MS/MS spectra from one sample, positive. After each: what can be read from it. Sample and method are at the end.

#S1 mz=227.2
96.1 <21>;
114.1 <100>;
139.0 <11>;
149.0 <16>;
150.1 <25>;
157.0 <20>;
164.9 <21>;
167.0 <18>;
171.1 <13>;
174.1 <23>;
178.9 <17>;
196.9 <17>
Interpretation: Composition C12H23N2O2+; not identified further. A better scan would help confirm this. tR 2.6 min.

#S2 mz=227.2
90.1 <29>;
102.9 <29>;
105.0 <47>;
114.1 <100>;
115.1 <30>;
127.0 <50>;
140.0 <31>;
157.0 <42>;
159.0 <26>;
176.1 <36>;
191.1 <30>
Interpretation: Composition C12H23N2O2+; not identified further. A better scan would help confirm this. tR 2.6 min.

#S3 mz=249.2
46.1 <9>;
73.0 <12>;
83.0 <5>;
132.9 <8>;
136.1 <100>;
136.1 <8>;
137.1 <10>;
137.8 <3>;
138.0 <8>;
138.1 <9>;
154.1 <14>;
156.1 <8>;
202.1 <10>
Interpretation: Ion formula probably C12H22N2NaO2+. Confidence 0.73. tR 2.7 min.

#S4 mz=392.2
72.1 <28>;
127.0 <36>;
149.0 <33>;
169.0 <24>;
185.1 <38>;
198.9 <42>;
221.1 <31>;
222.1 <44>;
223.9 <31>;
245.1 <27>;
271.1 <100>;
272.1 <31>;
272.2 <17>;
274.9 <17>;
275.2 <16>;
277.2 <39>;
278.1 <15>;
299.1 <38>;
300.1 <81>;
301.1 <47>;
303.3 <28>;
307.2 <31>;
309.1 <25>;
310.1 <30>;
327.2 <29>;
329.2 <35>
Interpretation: Ion formula probably C26H22N3O+. tR 2.8 min.

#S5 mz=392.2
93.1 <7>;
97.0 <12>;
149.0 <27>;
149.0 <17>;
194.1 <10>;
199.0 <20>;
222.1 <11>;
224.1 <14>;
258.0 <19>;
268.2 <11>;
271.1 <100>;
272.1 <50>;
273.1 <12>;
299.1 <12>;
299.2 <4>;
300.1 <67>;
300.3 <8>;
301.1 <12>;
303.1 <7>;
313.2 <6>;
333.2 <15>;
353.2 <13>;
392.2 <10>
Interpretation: [M+H]+ of C26H21N3O; best candidate, uncertain: Linopirdine, O=C1N(c2ccccc2)c2ccccc2C1(Cc1ccncc1)Cc1ccncc1. tR 2.8 min.

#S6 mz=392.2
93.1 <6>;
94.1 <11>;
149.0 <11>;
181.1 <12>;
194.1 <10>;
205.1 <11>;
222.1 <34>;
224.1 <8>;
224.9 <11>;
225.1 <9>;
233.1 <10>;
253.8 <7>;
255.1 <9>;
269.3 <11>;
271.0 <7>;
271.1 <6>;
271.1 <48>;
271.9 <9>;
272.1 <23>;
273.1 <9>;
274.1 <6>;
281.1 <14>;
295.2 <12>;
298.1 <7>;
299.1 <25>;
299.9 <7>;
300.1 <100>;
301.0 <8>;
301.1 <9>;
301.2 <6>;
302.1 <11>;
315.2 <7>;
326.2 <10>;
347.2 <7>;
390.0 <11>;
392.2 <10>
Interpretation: [M+H]+ of C26H21N3O; best candidate, uncertain: Linopirdine, O=C1N(c2ccccc2)c2ccccc2C1(Cc1ccncc1)Cc1ccncc1. Class: Indoles and derivatives. Confidence 0.61. tR 2.9 min.
Chance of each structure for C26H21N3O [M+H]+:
  61% Linopirdine, O=C1N(c2ccccc2)c2ccccc2C1(Cc1ccncc1)Cc1ccncc1
  7% 1-phenyl-3,3-bis(pyridin-2-ylmethyl)indol-2-one, O=C1N(c2ccccc2)c2ccccc2C1(Cc1ccccn1)Cc1ccccn1
  4% 3-(1,2-dipyridin-4-ylethyl)-1-phenyl-3H-indol-2-one, O=C1C(C(Cc2ccncc2)c2ccncc2)c2ccccc2N1c1ccccc1
  4% 1-phenyl-3,3-bis(pyridin-3-ylmethyl)indol-2-one, O=C1N(c2ccccc2)c2ccccc2C1(Cc1cccnc1)Cc1cccnc1
  24% something else

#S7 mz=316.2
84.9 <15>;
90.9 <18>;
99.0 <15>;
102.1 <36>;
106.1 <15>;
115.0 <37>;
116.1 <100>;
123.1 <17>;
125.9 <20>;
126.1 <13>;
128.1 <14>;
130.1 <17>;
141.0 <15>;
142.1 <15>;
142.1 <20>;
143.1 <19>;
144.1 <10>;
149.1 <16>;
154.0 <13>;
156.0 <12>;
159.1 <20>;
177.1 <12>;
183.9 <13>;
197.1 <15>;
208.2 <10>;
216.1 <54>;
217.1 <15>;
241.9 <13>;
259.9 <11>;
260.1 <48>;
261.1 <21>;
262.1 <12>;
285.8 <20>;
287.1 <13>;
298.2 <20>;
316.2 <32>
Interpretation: Ion formula probably C16H30NO5+. tR 2.9 min.

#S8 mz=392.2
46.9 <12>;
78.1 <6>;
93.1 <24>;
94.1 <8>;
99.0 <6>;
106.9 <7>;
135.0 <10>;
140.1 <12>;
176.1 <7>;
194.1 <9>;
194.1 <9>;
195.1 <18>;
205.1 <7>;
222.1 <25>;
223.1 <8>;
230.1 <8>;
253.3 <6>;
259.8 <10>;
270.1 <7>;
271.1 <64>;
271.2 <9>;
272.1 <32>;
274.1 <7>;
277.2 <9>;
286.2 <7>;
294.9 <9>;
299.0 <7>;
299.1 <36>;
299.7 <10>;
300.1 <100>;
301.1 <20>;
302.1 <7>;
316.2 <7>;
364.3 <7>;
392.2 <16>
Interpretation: [M+H]+ of C26H21N3O; best candidate, uncertain: Linopirdine, O=C1N(c2ccccc2)c2ccccc2C1(Cc1ccncc1)Cc1ccncc1. Class: Indoles and derivatives. Confidence 0.61. tR 2.9 min.
Chance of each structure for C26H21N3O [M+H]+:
  61% Linopirdine, O=C1N(c2ccccc2)c2ccccc2C1(Cc1ccncc1)Cc1ccncc1
  5% 1-phenyl-3,3-bis(pyridin-2-ylmethyl)indol-2-one, O=C1N(c2ccccc2)c2ccccc2C1(Cc1ccccn1)Cc1ccccn1
  5% O=C1C(c2ccccc2)c2ncccc2C1(Cc1ccncc1)Cc1ccncc1
  29% something else

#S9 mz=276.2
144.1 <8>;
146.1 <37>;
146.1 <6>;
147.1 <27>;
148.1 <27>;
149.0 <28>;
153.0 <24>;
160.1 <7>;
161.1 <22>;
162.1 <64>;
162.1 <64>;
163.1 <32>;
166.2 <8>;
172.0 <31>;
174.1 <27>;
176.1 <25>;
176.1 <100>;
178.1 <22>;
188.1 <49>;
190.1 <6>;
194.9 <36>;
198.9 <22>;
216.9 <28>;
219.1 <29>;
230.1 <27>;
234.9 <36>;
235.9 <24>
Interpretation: Likely Physostigmine, CNC(=O)Oc1ccc2c(c1)C1(C)CCN(C)C1N2C or a close isomer (C15H21N3O2, [M+H]+). tR 2.9 min.

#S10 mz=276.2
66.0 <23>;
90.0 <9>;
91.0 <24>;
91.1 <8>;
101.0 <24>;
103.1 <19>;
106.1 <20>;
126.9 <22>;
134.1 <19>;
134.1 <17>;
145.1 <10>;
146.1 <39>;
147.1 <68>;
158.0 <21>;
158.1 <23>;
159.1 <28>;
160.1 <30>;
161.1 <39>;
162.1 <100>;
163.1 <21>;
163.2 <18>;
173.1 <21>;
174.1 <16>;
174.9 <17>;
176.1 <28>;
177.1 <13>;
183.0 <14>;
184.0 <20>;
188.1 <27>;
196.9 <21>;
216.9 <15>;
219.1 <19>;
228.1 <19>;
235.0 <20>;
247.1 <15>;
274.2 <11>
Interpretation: [M+H]+ of C15H21N3O2; best candidate, uncertain: Physostigmine, CNC(=O)Oc1ccc2c(c1)C1(C)CCN(C)C1N2C. Class: Indoles and derivatives. Confidence 0.57. tR 2.9 min.
Chance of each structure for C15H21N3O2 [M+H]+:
  57% Physostigmine, CNC(=O)Oc1ccc2c(c1)C1(C)CCN(C)C1N2C
  7% CNC(=O)Oc1ccc2c(c1)N(C)C1N(C)CCC21C
  4% CCNC(=O)Oc1ccc2c(c1)C1(C)CCNC1N2C
  32% something else

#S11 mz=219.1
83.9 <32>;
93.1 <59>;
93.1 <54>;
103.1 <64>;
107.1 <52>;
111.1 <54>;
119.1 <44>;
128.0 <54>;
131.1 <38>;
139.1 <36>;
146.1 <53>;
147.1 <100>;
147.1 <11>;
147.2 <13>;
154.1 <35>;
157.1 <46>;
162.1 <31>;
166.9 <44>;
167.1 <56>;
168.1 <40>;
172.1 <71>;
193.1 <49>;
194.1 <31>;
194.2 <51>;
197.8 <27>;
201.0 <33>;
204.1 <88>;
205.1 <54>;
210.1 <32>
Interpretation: Composition C12H15N2O2+; not identified further. A better scan would help confirm this. tR 3.0 min.

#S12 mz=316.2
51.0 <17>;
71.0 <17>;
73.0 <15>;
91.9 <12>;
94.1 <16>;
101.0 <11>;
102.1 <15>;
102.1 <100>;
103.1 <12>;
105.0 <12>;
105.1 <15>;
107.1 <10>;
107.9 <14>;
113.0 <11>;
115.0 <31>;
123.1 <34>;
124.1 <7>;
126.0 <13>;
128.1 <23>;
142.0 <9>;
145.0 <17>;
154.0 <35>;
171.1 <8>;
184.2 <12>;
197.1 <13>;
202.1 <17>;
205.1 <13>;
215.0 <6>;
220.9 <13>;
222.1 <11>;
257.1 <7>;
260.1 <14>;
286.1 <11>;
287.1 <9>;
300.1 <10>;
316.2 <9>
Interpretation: Ion formula probably C16H30NO5+. A better scan would help confirm this. tR 3.0 min.

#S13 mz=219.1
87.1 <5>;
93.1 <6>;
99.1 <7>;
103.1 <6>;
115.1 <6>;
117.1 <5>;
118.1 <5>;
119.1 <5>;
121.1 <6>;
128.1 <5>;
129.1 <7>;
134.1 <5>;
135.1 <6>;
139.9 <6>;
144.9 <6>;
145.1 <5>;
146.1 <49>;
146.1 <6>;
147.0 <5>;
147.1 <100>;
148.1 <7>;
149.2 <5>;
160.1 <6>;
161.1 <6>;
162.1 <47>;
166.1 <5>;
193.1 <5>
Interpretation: Ion C12H15N2O2+, likely [M+H]+ of C12H14N2O2; structure open. Confidence 0.88. tR 3.0 min.

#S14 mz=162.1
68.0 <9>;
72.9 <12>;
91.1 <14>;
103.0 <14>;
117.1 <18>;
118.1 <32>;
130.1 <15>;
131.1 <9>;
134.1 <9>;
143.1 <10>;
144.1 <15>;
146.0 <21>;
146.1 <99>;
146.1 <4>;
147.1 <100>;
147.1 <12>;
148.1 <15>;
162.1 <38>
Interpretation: Ion C10H12NO+, likely [M+H]+ of C10H11NO; structure open. Confidence 0.89. tR 3.0 min.

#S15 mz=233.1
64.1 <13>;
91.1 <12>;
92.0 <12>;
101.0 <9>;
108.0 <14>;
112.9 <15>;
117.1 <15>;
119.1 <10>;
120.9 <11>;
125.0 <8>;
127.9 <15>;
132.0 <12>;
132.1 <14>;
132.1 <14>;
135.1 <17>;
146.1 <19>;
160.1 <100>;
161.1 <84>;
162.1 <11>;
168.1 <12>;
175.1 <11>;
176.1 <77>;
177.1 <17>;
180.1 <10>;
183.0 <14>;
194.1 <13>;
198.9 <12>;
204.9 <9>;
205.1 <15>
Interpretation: Ion formula probably C13H17N2O2+. tR 3.0 min.

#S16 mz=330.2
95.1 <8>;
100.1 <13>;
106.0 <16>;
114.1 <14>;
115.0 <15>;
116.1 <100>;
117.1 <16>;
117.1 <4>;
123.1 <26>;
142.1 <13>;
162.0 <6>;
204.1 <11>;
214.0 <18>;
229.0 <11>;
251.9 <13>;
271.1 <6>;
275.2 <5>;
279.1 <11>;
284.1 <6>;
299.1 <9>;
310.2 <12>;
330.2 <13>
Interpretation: Composition C17H32NO5+; not identified further. A better scan would help confirm this. tR 3.1 min.

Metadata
MS platform: maXis
Run type: standard
Dose: 10 µM
Extract: methanol
Data set: NIH Pharmacologically Active Library
Repository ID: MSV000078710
